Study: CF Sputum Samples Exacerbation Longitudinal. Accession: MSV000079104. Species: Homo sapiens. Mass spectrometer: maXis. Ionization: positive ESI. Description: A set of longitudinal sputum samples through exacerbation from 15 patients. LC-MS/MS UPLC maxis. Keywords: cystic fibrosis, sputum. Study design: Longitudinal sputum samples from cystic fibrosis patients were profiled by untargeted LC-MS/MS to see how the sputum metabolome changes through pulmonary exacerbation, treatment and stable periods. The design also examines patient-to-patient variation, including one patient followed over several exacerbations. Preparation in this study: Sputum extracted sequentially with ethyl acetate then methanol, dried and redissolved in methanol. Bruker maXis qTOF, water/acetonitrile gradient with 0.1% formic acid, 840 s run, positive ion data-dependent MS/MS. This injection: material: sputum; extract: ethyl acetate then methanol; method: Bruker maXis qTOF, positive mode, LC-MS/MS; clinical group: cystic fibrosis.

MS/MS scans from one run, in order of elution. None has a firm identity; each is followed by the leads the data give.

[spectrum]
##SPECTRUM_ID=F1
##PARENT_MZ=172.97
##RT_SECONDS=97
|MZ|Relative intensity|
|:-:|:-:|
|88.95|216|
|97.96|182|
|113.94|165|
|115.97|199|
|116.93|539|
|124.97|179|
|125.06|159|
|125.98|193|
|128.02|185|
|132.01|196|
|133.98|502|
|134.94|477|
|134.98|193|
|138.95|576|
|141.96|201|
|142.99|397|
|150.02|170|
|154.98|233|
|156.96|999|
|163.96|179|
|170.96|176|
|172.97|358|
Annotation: Reads as inorganic or metal-containing ion.

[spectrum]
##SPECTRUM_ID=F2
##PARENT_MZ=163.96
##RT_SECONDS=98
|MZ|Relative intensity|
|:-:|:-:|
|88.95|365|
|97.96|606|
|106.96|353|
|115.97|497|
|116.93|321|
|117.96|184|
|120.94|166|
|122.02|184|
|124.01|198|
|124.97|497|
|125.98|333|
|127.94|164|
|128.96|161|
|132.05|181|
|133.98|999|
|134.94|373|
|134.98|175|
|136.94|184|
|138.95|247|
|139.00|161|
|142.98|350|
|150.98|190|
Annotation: Reads as inorganic or metal-containing ion.

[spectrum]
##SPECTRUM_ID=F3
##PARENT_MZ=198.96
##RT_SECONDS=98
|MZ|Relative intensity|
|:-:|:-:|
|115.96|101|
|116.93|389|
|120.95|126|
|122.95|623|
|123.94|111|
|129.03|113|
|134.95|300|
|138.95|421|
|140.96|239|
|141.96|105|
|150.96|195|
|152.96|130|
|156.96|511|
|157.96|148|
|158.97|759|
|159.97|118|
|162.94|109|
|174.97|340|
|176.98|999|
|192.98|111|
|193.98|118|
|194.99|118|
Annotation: Reads as inorganic or metal-containing ion.

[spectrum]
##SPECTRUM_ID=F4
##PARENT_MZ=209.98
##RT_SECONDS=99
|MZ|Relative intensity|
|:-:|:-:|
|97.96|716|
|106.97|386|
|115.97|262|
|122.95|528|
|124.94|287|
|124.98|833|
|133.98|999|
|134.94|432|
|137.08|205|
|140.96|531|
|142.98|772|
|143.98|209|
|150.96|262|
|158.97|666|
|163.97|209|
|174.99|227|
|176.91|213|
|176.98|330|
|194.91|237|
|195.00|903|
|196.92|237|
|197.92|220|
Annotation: Reads as inorganic or metal-containing ion.

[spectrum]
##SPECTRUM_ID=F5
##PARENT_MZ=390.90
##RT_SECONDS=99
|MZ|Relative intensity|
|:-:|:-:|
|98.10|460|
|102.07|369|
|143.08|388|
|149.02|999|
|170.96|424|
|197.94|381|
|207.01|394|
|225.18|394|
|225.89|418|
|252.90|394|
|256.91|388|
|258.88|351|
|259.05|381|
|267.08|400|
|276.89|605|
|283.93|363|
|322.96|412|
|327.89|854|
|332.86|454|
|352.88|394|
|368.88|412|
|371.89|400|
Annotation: Reads as inorganic or metal-containing ion.

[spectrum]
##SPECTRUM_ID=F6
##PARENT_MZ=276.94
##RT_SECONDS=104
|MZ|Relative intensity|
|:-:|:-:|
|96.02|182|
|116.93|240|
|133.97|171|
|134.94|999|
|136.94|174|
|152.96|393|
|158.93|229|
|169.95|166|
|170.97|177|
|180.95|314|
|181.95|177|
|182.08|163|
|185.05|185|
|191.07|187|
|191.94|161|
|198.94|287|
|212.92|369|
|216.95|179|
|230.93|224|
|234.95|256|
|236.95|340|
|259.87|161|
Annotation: Reads as inorganic or metal-containing ion.

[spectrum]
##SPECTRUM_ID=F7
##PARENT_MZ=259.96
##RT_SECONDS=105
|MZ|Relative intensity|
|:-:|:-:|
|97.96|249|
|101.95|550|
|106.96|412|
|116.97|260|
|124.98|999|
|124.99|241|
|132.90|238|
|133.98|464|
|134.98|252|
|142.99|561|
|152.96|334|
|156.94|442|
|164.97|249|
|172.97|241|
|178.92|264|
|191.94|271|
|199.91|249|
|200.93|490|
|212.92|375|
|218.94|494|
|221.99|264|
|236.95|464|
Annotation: Reads as inorganic or metal-containing ion.

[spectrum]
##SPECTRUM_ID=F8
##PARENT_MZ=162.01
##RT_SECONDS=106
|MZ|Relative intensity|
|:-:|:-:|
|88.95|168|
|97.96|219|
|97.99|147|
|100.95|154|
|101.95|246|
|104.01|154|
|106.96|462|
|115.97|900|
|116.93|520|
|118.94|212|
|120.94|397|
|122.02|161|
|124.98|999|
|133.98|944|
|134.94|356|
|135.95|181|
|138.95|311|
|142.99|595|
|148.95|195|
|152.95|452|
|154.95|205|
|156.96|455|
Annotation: Reads as inorganic or metal-containing ion.

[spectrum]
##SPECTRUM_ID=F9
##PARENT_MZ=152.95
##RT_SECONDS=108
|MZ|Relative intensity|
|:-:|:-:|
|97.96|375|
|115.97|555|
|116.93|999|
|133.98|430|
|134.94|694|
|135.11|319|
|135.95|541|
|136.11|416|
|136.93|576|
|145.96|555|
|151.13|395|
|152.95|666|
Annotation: Reads as inorganic or metal-containing ion.

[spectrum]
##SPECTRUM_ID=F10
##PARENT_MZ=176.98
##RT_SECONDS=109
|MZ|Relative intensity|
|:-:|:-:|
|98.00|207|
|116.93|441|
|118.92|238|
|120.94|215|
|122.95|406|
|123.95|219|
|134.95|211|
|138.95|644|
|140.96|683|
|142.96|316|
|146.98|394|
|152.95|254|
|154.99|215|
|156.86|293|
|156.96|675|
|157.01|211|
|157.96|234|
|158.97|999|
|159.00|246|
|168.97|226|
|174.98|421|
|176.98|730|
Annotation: Reads as inorganic or metal-containing ion.

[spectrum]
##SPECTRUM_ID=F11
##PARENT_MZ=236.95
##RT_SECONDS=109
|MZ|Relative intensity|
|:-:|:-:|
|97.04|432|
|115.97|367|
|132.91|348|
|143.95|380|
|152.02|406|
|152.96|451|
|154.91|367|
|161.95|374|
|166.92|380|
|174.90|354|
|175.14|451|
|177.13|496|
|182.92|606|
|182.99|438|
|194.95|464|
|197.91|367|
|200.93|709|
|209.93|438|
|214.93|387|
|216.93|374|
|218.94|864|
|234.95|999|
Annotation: Reads as inorganic or metal-containing ion.

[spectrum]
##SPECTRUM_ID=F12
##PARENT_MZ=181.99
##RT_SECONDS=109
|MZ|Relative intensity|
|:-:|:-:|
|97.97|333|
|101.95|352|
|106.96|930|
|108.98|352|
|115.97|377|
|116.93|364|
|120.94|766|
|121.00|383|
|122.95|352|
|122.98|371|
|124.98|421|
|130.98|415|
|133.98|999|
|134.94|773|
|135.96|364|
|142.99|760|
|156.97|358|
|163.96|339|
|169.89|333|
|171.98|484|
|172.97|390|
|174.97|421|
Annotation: Reads as inorganic or metal-containing ion.

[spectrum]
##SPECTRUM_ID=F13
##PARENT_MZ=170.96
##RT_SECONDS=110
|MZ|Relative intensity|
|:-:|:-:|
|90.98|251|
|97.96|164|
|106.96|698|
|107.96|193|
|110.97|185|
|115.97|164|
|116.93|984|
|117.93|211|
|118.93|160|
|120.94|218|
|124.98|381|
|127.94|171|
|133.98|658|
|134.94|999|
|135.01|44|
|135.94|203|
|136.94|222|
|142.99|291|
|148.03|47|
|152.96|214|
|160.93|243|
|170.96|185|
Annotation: Reads as inorganic or metal-containing ion. A better scan would help confirm this.

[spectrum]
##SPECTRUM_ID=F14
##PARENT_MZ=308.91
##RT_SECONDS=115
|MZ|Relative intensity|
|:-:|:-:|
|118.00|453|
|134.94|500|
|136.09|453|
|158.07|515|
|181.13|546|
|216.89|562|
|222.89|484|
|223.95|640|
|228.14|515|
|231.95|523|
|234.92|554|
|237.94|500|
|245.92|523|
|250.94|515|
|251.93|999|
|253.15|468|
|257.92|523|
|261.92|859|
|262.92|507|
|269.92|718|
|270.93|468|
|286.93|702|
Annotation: Reads as inorganic or metal-containing ion.

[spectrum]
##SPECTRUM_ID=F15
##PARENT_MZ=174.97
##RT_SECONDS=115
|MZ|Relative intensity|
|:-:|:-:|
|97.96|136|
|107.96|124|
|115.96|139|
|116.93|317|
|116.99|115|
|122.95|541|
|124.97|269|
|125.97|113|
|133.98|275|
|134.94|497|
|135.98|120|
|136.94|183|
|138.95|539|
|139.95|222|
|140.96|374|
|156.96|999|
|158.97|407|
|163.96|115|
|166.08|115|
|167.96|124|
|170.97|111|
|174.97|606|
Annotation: Reads as inorganic or metal-containing ion.
